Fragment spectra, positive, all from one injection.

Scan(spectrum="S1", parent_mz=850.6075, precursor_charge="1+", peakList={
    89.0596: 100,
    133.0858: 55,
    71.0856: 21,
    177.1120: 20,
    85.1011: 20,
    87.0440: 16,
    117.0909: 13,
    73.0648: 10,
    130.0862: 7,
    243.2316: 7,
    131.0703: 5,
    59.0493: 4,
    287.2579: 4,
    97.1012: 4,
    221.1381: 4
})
Tentatively CCCCCCCCCCCOCCOCCOCCOCCOCCOCCOCCOCCOCCOCCOCCOCCOCCOCCOCCO or a related isomer (C41H84O16, [M+NH4]+). Likely class: Organooxygen compounds. It comes off at 410 s.
Annotated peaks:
  m/z 59.0493 C3H7O+
  m/z 71.0856 C5H11+
  m/z 73.0648 C4H9O+
  m/z 85.1011 C6H13+
  m/z 87.0440 C4H7O2+
  m/z 89.0596 C4H9O2+
  m/z 97.1012 C7H13+
  m/z 117.0909 C6H13O2+
  m/z 131.0703 C6H11O3+
  m/z 133.0858 C6H13O3+
  m/z 177.1120 C8H17O4+
  m/z 221.1381 C10H21O5+
  m/z 243.2316 C15H31O2+
  m/z 287.2579 C17H35O3+
Structure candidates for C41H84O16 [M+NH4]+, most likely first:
  CCCCCCCCCCCOCCOCCOCCOCCOCCOCCOCCOCCOCCOCCOCCOCCOCCOCCOCCO (40%)
  not listed (60%)

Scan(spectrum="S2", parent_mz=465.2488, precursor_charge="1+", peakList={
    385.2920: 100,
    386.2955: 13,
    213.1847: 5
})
Tentatively CCCCCCCCCCCCOCCOCCOCCOCCOS(=O)(=O)O or a related isomer (C20H42O8S, [M+Na]+). It comes off at 407 s.
Annotated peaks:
  m/z 213.1847 C13H25O2+
  m/z 385.2920 C20H42NaO5+ (loss of SO3)
Structure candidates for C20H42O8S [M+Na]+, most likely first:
  CCCCCCCCCCCCOCCOCCOCCOCCOS(=O)(=O)O (62%)
  not listed (38%)

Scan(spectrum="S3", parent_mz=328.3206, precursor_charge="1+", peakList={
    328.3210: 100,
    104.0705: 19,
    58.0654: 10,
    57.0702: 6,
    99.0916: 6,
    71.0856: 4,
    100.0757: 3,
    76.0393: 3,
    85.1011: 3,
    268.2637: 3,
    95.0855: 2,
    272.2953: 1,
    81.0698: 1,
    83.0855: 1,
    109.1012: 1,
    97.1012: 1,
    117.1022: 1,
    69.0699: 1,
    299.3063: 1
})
Likely formula C20H41NO2 ([M+H]+, ion C20H42NO2+). It comes off at 404 s.
Annotated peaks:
  m/z 57.0702 C4H9+
  m/z 58.0654 C3H8N+
  m/z 69.0699 C5H9+
  m/z 71.0856 C5H11+
  m/z 76.0393 C2H6NO2+
  m/z 81.0698 C6H9+
  m/z 83.0855 C6H11+
  m/z 85.1011 C6H13+
  m/z 95.0855 C7H11+
  m/z 97.1012 C7H13+
  m/z 100.0757 C5H10NO+
  m/z 104.0705 C4H10NO2+
  m/z 109.1012 C8H13+
  m/z 268.2637 C17H34NO+ (loss of C3H8O)
  m/z 272.2953 C17H38NO+ (loss of C3H4O)
  m/z 328.3210 C20H42NO2+ (precursor)

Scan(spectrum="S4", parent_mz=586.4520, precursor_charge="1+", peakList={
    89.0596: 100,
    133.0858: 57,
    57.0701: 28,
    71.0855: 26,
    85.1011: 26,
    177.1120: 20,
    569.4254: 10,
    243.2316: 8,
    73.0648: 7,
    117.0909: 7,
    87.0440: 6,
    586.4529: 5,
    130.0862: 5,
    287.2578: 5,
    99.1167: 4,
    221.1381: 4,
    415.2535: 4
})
Tentatively CCCCCCCCCCCOCCOCCOCCOCCOCCOCCOCCOCCOCCO or a related isomer (C29H60O10, [M+NH4]+). Likely class: Organooxygen compounds. It comes off at 412 s.
Annotated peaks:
  m/z 57.0701 C4H9+
  m/z 71.0855 C5H11+
  m/z 73.0648 C4H9O+
  m/z 85.1011 C6H13+
  m/z 87.0440 C4H7O2+
  m/z 89.0596 C4H9O2+
  m/z 99.1167 C7H15+
  m/z 117.0909 C6H13O2+
  m/z 133.0858 C6H13O3+
  m/z 177.1120 C8H17O4+
  m/z 221.1381 C10H21O5+
  m/z 243.2316 C15H31O2+
  m/z 287.2578 C17H35O3+
  m/z 415.2535 C18H39O10+ (loss of C11H25N)
  m/z 569.4254 C29H61O10+ (loss of NH3)
  m/z 586.4529 C29H64NO10+ (precursor)
Structure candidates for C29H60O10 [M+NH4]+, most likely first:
  CCCCCCCCCCCOCCOCCOCCOCCOCCOCCOCCOCCOCCO (62%)
  not listed (38%)

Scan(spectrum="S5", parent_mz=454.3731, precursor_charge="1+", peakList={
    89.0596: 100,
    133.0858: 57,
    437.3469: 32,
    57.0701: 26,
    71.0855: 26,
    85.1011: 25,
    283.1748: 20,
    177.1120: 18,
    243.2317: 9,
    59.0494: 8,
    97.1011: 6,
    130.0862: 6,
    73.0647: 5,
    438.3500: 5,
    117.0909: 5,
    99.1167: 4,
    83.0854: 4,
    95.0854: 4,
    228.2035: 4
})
Tentatively CCCCCCCCCCCOCCOCCOCCOCCOCCOCCO or a related isomer (C23H48O7, [M+NH4]+). It comes off at 418 s.
Annotated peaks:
  m/z 57.0701 C4H9+
  m/z 59.0494 C3H7O+
  m/z 71.0855 C5H11+
  m/z 73.0647 C4H9O+
  m/z 83.0854 C6H11+
  m/z 85.1011 C6H13+
  m/z 89.0596 C4H9O2+
  m/z 95.0854 C7H11+
  m/z 97.1011 C7H13+
  m/z 99.1167 C7H15+
  m/z 117.0909 C6H13O2+
  m/z 133.0858 C6H13O3+
  m/z 177.1120 C8H17O4+
  m/z 243.2317 C15H31O2+
  m/z 283.1748 C12H27O7+ (loss of C11H25N)
  m/z 437.3469 C23H49O7+ (loss of NH3)
Structure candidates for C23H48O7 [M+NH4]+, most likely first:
  CCCCCCCCCCCOCCOCCOCCOCCOCCOCCO (65%)
  not listed (35%)

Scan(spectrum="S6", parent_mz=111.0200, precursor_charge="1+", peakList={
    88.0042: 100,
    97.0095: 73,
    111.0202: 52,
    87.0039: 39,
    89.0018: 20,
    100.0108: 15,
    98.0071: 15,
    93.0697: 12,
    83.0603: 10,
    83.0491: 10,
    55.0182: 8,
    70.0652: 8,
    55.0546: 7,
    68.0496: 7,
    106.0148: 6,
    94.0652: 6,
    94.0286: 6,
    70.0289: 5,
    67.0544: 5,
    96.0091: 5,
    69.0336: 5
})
Low-mass fragments fit 55.0182 C3H3O+. It comes off at 406 s.

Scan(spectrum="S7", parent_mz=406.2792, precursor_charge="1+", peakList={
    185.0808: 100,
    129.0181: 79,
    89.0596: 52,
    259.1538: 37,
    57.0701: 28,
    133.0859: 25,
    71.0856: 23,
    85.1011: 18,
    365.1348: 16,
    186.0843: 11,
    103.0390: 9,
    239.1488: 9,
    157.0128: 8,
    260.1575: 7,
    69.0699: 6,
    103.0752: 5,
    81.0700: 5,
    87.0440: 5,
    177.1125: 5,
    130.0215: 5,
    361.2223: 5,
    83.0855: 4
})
Tentative composition C20H40NO7+. It comes off at 417 s.
Annotated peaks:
  m/z 57.0701 C4H9+
  m/z 69.0699 C5H9+
  m/z 71.0856 C5H11+
  m/z 81.0700 C6H9+
  m/z 83.0855 C6H11+
  m/z 85.1011 C6H13+
  m/z 87.0440 C4H7O2+
  m/z 89.0596 C4H9O2+
  m/z 103.0390 C4H7O3+
  m/z 103.0752 C5H11O2+
  m/z 129.0181 C5H5O4+
  m/z 133.0859 C6H13O3+
  m/z 157.0128 C6H5O5+
  m/z 177.1125 C8H17O4+
  m/z 185.0808 C9H13O4+
  m/z 239.1488 C10H23O6+ (loss of C10H17NO)
  m/z 259.1538 C13H23O5+ (loss of C7H17NO2)
  m/z 361.2223 C18H33O7+ (loss of C2H7N)
Structure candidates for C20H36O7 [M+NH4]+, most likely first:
  CCCCCCOC(=O)C(O)(CC(=O)OCCCC)CC(=O)OCCCC (21%)
  2-hydroxy-2-(2-oxo-2-tetradecoxyethyl)butanedioic acid, CCCCCCCCCCCCCCOC(=O)CC(O)(CC(=O)O)C(=O)O (6%)
  CCCCCCCCCCCCOC(=O)CC(O)(CC(=O)OCC)C(=O)O (3%)
  not listed (70%)

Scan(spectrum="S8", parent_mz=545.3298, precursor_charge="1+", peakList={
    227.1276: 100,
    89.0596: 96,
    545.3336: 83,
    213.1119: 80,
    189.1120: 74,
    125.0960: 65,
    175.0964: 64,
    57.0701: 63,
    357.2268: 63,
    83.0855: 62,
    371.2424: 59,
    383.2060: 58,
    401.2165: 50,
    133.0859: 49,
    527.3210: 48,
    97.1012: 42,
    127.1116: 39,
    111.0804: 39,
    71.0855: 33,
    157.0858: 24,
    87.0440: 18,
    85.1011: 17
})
Tentative composition C28H49O10+. It comes off at 406 s.
Annotated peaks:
  m/z 57.0701 C4H9+
  m/z 71.0855 C5H11+
  m/z 83.0855 C6H11+
  m/z 85.1011 C6H13+
  m/z 87.0440 C4H7O2+
  m/z 89.0596 C4H9O2+
  m/z 97.1012 C7H13+
  m/z 111.0804 C7H11O+
  m/z 125.0960 C8H13O+
  m/z 127.1116 C8H15O+
  m/z 133.0859 C6H13O3+
  m/z 157.0858 C8H13O3+
  m/z 175.0964 C8H15O4+
  m/z 189.1120 C9H17O4+
  m/z 213.1119 C11H17O4+
  m/z 227.1276 C12H19O4+
  m/z 357.2268 C19H33O6+ (loss of C9H16O4)
  m/z 371.2424 C20H35O6+ (loss of C8H14O4)
  m/z 383.2060 C20H31O7+ (loss of C8H18O3)
  m/z 401.2165 C20H33O8+ (loss of C8H16O2)
  m/z 527.3210 C28H47O9+ (loss of H2O)
  m/z 545.3336 C28H49O10+ (precursor)

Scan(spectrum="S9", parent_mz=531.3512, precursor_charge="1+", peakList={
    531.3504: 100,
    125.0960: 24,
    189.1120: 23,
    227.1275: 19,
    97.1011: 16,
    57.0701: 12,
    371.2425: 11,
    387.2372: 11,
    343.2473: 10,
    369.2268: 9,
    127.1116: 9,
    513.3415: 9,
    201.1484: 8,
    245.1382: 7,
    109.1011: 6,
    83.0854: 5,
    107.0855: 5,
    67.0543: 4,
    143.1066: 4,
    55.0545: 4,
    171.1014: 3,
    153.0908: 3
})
Tentative composition C28H51O9+. It comes off at 417 s.
Annotated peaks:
  m/z 55.0545 C4H7+
  m/z 57.0701 C4H9+
  m/z 67.0543 C5H7+
  m/z 83.0854 C6H11+
  m/z 97.1011 C7H13+
  m/z 107.0855 C8H11+
  m/z 109.1011 C8H13+
  m/z 125.0960 C8H13O+
  m/z 127.1116 C8H15O+
  m/z 143.1066 C8H15O2+
  m/z 153.0908 C9H13O2+
  m/z 171.1014 C9H15O3+
  m/z 189.1120 C9H17O4+
  m/z 201.1484 C11H21O3+
  m/z 227.1275 C12H19O4+
  m/z 245.1382 C12H21O5+
  m/z 343.2473 C19H35O5+ (loss of C9H16O4)
  m/z 369.2268 C20H33O6+ (loss of C8H18O3)
  m/z 371.2425 C20H35O6+ (loss of C8H16O3)
  m/z 387.2372 C20H35O7+ (loss of C8H16O2)
  m/z 513.3415 C28H49O8+ (loss of H2O)
  m/z 531.3504 C28H51O9+ (precursor)

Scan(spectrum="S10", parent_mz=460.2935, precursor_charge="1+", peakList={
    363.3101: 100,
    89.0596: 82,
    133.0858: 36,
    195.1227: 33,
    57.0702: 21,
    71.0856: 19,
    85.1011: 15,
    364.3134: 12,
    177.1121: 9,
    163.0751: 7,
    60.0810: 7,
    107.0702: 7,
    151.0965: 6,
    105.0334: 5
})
Tentatively CCCCCCCCCCCCOCCOCCOCCOCCOS(=O)(=O)O or a related isomer (C20H42O8S, [M+NH4]+). Likely class: Organic sulfuric acids and derivatives. It comes off at 406 s.
Annotated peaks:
  m/z 57.0702 C4H9+
  m/z 71.0856 C5H11+
  m/z 85.1011 C6H13+
  m/z 89.0596 C4H9O2+
  m/z 105.0334 C7H5O+
  m/z 107.0702 C4H11O3+
  m/z 133.0858 C6H13O3+
  m/z 151.0965 C6H15O4+
  m/z 163.0751 C10H11O2+
  m/z 177.1121 C8H17O4+
  m/z 195.1227 C8H19O5+
  m/z 363.3101 C20H43O5+ (loss of H3NO3S)
Structure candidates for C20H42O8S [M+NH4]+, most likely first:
  CCCCCCCCCCCCOCCOCCOCCOCCOS(=O)(=O)O (56%)
  not listed (44%)

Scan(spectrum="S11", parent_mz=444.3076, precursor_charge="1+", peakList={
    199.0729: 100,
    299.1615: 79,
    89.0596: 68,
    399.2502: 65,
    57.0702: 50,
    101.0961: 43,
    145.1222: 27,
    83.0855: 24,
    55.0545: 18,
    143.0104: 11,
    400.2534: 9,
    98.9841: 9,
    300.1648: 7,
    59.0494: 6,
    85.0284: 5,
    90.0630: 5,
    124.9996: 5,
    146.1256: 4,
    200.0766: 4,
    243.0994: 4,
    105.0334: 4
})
Likely formula C20H43O7P ([M+NH4]+, ion C20H47NO7P+). It comes off at 403 s.
Annotated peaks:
  m/z 55.0545 C4H7+
  m/z 57.0702 C4H9+
  m/z 59.0494 C3H7O+
  m/z 83.0855 C6H11+
  m/z 85.0284 C4H5O2+
  m/z 89.0596 C4H9O2+
  m/z 98.9841 H4O4P+
  m/z 101.0961 C6H13O+
  m/z 105.0334 C7H5O+
  m/z 124.9996 C2H6O4P+
  m/z 143.0104 C2H8O5P+
  m/z 145.1222 C8H17O2+
  m/z 199.0729 C6H16O5P+
  m/z 243.0994 C8H20O6P+
  m/z 299.1615 C12H28O6P+ (loss of C8H19NO)
  m/z 399.2502 C18H40O7P+ (loss of C2H7N)

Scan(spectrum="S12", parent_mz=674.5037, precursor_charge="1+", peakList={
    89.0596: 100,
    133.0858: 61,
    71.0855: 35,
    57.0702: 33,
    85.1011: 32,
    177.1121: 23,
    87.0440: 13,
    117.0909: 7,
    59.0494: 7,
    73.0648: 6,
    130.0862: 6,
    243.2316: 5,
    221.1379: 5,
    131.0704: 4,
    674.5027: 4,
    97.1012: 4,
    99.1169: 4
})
Tentatively CCCCCCCCCCCOCCOCCOCCOCCOCCOCCOCCOCCOCCOCCOCCO or a related isomer (C33H68O12, [M+NH4]+). It comes off at 409 s.
Annotated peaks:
  m/z 57.0702 C4H9+
  m/z 59.0494 C3H7O+
  m/z 71.0855 C5H11+
  m/z 73.0648 C4H9O+
  m/z 85.1011 C6H13+
  m/z 87.0440 C4H7O2+
  m/z 89.0596 C4H9O2+
  m/z 97.1012 C7H13+
  m/z 99.1169 C7H15+
  m/z 117.0909 C6H13O2+
  m/z 131.0704 C6H11O3+
  m/z 133.0858 C6H13O3+
  m/z 177.1121 C8H17O4+
  m/z 221.1379 C10H21O5+
  m/z 243.2316 C15H31O2+
  m/z 674.5027 C33H72NO12+ (precursor)
Structure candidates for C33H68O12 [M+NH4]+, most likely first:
  CCCCCCCCCCCOCCOCCOCCOCCOCCOCCOCCOCCOCCOCCOCCO (64%)
  not listed (36%)

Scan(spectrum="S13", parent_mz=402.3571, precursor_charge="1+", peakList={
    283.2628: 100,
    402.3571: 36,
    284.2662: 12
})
Tentatively 2-hexadecanoyloxyethyl-bis(2-hydroxyethyl)-methylazanium, CCCCCCCCCCCCCCCC(=O)OCC[N+](C)(CCO)CCO or a related isomer (C23H48NO4, [M]+). It comes off at 408 s.
Annotated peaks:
  m/z 283.2628 C18H35O2+ (loss of C5H13NO2)
  m/z 402.3571 C23H48NO4+ (precursor)
Structure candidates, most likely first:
  2-hexadecanoyloxyethyl-bis(2-hydroxyethyl)-methylazanium, CCCCCCCCCCCCCCCC(=O)OCC[N+](C)(CCO)CCO as [M]+ (70%)
  2-[2-[2-(methylamino)ethoxy]ethoxy]ethyl hexadecanoate, CCCCCCCCCCCCCCCC(=O)OCCOCCOCCNC as [M+H]+ (5%)
  not listed (25%)

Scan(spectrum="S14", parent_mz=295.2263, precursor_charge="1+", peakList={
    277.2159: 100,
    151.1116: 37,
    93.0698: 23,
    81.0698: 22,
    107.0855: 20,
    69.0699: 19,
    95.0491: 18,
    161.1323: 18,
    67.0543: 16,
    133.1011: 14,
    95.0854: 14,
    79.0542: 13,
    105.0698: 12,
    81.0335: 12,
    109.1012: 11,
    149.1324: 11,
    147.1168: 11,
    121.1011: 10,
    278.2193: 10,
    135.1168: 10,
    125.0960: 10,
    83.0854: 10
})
Likely formula C18H30O3 ([M+H]+, ion C18H31O3+). It comes off at 411 s.
Annotated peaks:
  m/z 67.0543 C5H7+
  m/z 69.0699 C5H9+
  m/z 79.0542 C6H7+
  m/z 81.0335 C5H5O+
  m/z 81.0698 C6H9+
  m/z 83.0854 C6H11+
  m/z 93.0698 C7H9+
  m/z 95.0491 C6H7O+
  m/z 95.0854 C7H11+
  m/z 105.0698 C8H9+ (loss of C10H22O3)
  m/z 107.0855 C8H11+ (loss of C10H20O3)
  m/z 109.1012 C8H13+ (loss of C10H18O3)
  m/z 121.1011 C9H13+ (loss of C9H18O3)
  m/z 125.0960 C8H13O+ (loss of C10H18O2)
  m/z 133.1011 C10H13+ (loss of C8H18O3)
  m/z 135.1168 C10H15+ (loss of C8H16O3)
  m/z 147.1168 C11H15+ (loss of C7H16O3)
  m/z 149.1324 C11H17+ (loss of C7H14O3)
  m/z 151.1116 C10H15O+ (loss of C8H16O2)
  m/z 161.1323 C12H17+ (loss of C6H14O3)
  m/z 277.2159 C18H29O2+ (loss of H2O)

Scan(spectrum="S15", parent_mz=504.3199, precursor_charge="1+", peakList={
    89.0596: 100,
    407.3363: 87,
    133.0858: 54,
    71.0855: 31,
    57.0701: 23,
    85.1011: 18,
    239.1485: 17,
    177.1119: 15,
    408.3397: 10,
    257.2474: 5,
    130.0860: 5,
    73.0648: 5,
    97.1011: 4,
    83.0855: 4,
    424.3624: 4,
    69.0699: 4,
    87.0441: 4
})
[M+NH4]+ of C22H46O9S; probably C12-alkyl-5-ethoxy-sulfate, CCCCCCCCCCCCOCCOCCOCCOCCOCCOS(=O)(=O)O or a near isomer. Likely class: Organic sulfuric acids and derivatives. It comes off at 408 s.
Annotated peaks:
  m/z 57.0701 C4H9+
  m/z 69.0699 C5H9+
  m/z 71.0855 C5H11+
  m/z 73.0648 C4H9O+
  m/z 83.0855 C6H11+
  m/z 85.1011 C6H13+
  m/z 87.0441 C4H7O2+
  m/z 89.0596 C4H9O2+
  m/z 97.1011 C7H13+
  m/z 133.0858 C6H13O3+
  m/z 177.1119 C8H17O4+
  m/z 239.1485 C10H23O6+
  m/z 257.2474 C16H33O2+
  m/z 407.3363 C22H47O6+ (loss of H3NO3S)
Structure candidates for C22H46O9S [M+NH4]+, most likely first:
  C12-alkyl-5-ethoxy-sulfate, CCCCCCCCCCCCOCCOCCOCCOCCOCCOS(=O)(=O)O (72%)
  not listed (28%)

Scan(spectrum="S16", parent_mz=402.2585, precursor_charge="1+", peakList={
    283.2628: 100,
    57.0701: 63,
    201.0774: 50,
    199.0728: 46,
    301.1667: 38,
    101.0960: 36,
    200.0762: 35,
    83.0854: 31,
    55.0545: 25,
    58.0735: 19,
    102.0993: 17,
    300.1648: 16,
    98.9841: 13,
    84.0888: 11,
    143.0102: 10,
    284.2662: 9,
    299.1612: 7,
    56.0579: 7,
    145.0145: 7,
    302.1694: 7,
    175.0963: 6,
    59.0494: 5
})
Low-mass fragments fit 101.0960 C6H13O+, 83.0854 C6H11+, 59.0494 C3H7O+, 57.0701 C4H9+, 55.0545 C4H7+. It comes off at 405 s.

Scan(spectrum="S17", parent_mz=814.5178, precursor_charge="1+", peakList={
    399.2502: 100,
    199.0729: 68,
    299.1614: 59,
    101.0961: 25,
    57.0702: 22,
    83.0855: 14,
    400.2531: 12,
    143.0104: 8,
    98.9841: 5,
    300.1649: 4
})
[2M+NH4]+ of C18H39O7P; best candidate, uncertain: Tri(butoxyethyl)phosphate, CCCCOCCOP(=O)(OCCOCCCC)OCCOCCCC. Another ion of the same compound would help confirm this. It comes off at 405 s.
Annotated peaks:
  m/z 57.0702 C4H9+
  m/z 83.0855 C6H11+
  m/z 98.9841 H4O4P+
  m/z 101.0961 C6H13O+
  m/z 143.0104 C2H8O5P+
  m/z 199.0729 C6H16O5P+
  m/z 299.1614 C12H28O6P+
  m/z 399.2502 C18H40O7P+

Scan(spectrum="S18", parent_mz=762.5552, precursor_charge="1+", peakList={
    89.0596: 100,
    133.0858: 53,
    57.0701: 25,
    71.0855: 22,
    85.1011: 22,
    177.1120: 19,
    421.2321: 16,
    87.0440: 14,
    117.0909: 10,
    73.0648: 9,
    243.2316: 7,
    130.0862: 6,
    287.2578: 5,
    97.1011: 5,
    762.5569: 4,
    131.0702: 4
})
Likely formula C37H76O14 ([M+NH4]+, ion C37H80NO14+). Likely class: Organooxygen compounds. It comes off at 410 s.
Annotated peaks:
  m/z 57.0701 C4H9+
  m/z 71.0855 C5H11+
  m/z 73.0648 C4H9O+
  m/z 85.1011 C6H13+
  m/z 87.0440 C4H7O2+
  m/z 89.0596 C4H9O2+
  m/z 97.1011 C7H13+
  m/z 117.0909 C6H13O2+
  m/z 131.0702 C6H11O3+
  m/z 133.0858 C6H13O3+
  m/z 177.1120 C8H17O4+
  m/z 243.2316 C15H31O2+
  m/z 287.2578 C17H35O3+
  m/z 762.5569 C37H80NO14+ (precursor)
Structure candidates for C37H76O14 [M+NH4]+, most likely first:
  CCCCCCCCCCCOCCOCCOCCOCCOCCOCCOCCOCCOCCOCCOCCOCCOCCO (46%)
  not listed (54%)

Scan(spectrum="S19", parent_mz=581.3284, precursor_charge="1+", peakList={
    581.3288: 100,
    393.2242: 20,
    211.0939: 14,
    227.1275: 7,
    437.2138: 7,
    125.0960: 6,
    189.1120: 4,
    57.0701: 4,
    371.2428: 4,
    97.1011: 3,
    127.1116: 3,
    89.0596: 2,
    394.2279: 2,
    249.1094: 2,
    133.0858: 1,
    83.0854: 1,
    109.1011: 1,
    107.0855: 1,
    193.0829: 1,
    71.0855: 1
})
Tentative composition C29H50NaO10+. It comes off at 419 s.
Annotated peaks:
  m/z 57.0701 C4H9+
  m/z 71.0855 C5H11+
  m/z 83.0854 C6H11+
  m/z 89.0596 C4H9O2+
  m/z 97.1011 C7H13+
  m/z 107.0855 C8H11+
  m/z 109.1011 C8H13+
  m/z 125.0960 C8H13O+
  m/z 127.1116 C8H15O+
  m/z 133.0858 C6H13O3+
  m/z 189.1120 C9H17O4+
  m/z 193.0829 C9H14NaO3+
  m/z 211.0939 C9H16NaO4+
  m/z 227.1275 C12H19O4+
  m/z 249.1094 C12H18NaO4+
  m/z 371.2428 C20H35O6+
  m/z 393.2242 C20H34NaO6+ (loss of C9H16O4)
  m/z 437.2138 C21H34NaO8+ (loss of C8H16O2)
  m/z 581.3288 C29H50NaO10+ (precursor)

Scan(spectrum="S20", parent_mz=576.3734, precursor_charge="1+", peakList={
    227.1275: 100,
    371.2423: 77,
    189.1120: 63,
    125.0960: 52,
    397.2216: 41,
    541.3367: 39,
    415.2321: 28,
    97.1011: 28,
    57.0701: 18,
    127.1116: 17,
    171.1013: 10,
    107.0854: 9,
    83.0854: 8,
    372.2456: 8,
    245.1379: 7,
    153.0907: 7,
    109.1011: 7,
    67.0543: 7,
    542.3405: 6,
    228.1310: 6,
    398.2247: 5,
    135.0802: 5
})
Tentative composition C29H54NO10+. It comes off at 418 s.
Annotated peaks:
  m/z 57.0701 C4H9+
  m/z 67.0543 C5H7+
  m/z 83.0854 C6H11+
  m/z 97.1011 C7H13+
  m/z 107.0854 C8H11+
  m/z 109.1011 C8H13+
  m/z 125.0960 C8H13O+
  m/z 127.1116 C8H15O+
  m/z 135.0802 C9H11O+
  m/z 153.0907 C9H13O2+
  m/z 171.1013 C9H15O3+
  m/z 189.1120 C9H17O4+
  m/z 227.1275 C12H19O4+
  m/z 245.1379 C12H21O5+
  m/z 371.2423 C20H35O6+
  m/z 415.2321 C21H35O8+ (loss of C8H19NO2)
  m/z 541.3367 C29H49O9+ (loss of H2O + NH3)

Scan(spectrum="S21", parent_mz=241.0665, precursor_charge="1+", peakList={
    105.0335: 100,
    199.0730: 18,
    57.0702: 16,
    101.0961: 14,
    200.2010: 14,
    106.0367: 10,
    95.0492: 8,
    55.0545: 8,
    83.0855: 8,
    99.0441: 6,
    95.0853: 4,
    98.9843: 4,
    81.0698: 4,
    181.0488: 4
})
Low-mass fragments fit 101.0961 C6H13O+, 99.0441 C5H7O2+, 95.0492 C6H7O+, 83.0855 C6H11+. It comes off at 406 s.

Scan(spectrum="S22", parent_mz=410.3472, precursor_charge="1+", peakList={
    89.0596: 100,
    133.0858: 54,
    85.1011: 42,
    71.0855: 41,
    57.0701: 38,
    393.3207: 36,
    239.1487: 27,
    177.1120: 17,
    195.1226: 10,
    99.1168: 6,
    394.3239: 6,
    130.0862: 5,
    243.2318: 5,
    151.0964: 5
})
Tentatively 2-[2-[2-[2-(2-undecoxyethoxy)ethoxy]ethoxy]ethoxy]ethanol, CCCCCCCCCCCOCCOCCOCCOCCOCCO or a related isomer (C21H44O6, [M+NH4]+). It comes off at 413 s.
Annotated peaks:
  m/z 57.0701 C4H9+
  m/z 71.0855 C5H11+
  m/z 85.1011 C6H13+
  m/z 99.1168 C7H15+
  m/z 151.0964 C6H15O4+
  m/z 195.1226 C8H19O5+
  m/z 239.1487 C10H23O6+ (loss of C11H25N)
  m/z 393.3207 C21H45O6+ (loss of NH3)
Structure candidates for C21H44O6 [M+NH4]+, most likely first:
  2-[2-[2-[2-(2-undecoxyethoxy)ethoxy]ethoxy]ethoxy]ethanol, CCCCCCCCCCCOCCOCCOCCOCCOCCO (56%)
  CC(C)CCCCCCCCOCCOCCOCCOCCOCCO (6%)
  CCCCCCCC(C)CCOCCOCCOCCOCCOCCO (5%)
  CCC(C)CCCCCCCOCCOCCOCCOCCOCCO (5%)
  not listed (28%)

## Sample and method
Source given for the study: built environment
Instrument: Q Exactive
Preparation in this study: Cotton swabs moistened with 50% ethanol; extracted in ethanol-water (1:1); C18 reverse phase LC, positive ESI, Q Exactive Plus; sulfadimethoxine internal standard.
Method: C18 positive ESI Q Exactive Plus
Material: metal surface swab
Extract: 50% ethanol
Setting: research building
Surface location: garbage_can
Data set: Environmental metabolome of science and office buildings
